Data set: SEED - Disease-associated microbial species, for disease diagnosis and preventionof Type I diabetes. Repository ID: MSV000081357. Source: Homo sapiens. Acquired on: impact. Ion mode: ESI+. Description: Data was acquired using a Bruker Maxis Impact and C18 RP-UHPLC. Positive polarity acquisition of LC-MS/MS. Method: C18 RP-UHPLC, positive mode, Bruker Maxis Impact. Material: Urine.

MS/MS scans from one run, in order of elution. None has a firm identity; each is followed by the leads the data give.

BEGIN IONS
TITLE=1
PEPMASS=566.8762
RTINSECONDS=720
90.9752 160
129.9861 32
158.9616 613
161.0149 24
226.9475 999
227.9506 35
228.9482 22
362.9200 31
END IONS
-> Reads as inorganic or metal-containing ion.

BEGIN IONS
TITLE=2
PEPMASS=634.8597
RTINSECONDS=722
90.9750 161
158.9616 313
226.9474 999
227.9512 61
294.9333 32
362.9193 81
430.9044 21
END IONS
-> Reads as inorganic or metal-containing ion.

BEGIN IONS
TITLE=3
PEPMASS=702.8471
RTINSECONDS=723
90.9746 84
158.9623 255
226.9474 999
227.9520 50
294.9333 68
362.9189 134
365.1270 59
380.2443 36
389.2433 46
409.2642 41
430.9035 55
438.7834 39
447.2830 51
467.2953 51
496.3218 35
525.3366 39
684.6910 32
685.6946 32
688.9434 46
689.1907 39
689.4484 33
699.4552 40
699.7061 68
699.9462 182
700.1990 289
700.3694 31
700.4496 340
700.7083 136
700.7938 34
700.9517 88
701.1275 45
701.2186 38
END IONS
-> Probably not a sample metabolite as such: salt cluster ion, C7H14O21P2Na9+. A better scan would help confirm this.

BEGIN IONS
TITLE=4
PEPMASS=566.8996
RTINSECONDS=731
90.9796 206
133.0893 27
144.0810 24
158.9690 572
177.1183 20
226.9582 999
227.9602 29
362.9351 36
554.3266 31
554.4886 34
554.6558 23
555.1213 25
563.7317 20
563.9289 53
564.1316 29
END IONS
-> Reads as inorganic or metal-containing ion.

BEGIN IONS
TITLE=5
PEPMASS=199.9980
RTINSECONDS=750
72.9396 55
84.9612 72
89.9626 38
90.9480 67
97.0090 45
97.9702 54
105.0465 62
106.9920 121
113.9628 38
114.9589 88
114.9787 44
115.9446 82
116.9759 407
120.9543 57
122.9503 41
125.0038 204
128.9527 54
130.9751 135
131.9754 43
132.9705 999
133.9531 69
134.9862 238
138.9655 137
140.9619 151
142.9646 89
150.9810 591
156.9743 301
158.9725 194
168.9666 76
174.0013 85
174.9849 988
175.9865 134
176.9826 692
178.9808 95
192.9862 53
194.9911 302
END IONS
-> Reads as inorganic or metal-containing ion.
